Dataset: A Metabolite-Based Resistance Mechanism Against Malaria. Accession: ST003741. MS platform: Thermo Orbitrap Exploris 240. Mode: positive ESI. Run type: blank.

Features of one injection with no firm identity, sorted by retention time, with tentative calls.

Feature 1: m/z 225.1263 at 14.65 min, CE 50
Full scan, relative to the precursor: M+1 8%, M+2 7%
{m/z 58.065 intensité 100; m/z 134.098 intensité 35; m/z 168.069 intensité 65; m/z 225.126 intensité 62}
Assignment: Best ion formula, uncertain: C8H21N2O3S+.
Peak formulas, by exact mass: 225.126 precursor; 168.069 C5H14NO3S+ loss of C3H7N; 58.065 C3H8N+

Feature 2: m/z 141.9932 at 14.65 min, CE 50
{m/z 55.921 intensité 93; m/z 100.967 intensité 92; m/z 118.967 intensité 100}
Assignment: Likely inorganic or metal-containing ion. A better scan would help confirm this. The spectrum may be mixed.

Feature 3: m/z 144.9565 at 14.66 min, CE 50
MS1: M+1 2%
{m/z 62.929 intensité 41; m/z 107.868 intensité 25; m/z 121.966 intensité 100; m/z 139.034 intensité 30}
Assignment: Likely inorganic or metal-containing ion.

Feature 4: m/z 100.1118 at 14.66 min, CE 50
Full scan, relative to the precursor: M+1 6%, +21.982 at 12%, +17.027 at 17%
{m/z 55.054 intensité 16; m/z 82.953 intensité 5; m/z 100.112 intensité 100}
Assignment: Composition C6H14N+; not identified further. A better scan would help confirm this.
Peak formulas, by exact mass: 100.112 precursor; 55.054 C4H7+ loss of C2H7N

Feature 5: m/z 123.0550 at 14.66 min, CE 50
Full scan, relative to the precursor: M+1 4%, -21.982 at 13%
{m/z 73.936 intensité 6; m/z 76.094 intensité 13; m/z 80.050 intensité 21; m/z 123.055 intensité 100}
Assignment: Likely formula C6H6N2O ([M+H]+, ion C6H7N2O+).
Peak formulas, by exact mass: 123.055 precursor; 80.050 C5H6N+ loss of HNCO
Ranked candidates for C6H6N2O [M+H]+: Nicotinamide, NC(=O)c1cccnc1 32%; Isonicotinamide, NC(=O)c1ccncc1 10%; 4H-pyrrolo[1,2-e][1,2,5]oxadiazine, C1=NOc2cccn2C1 5%; none of these 53%

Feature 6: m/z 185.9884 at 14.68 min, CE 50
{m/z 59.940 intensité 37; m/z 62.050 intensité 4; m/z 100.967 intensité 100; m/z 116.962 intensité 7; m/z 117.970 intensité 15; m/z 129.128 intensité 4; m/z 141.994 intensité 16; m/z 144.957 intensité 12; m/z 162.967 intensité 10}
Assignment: Likely inorganic or metal-containing ion. The spectrum may be mixed.

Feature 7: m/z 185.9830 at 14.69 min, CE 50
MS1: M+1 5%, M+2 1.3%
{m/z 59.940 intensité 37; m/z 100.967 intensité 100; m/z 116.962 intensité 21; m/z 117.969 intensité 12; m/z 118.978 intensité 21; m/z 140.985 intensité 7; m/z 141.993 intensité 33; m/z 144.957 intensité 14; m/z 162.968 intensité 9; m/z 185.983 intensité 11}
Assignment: Likely inorganic or metal-containing ion.

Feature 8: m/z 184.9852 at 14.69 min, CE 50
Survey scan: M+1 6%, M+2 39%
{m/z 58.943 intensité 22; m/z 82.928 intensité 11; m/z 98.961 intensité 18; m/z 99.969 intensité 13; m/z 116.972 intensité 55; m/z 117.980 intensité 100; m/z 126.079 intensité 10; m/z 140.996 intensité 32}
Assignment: Likely inorganic or metal-containing ion.
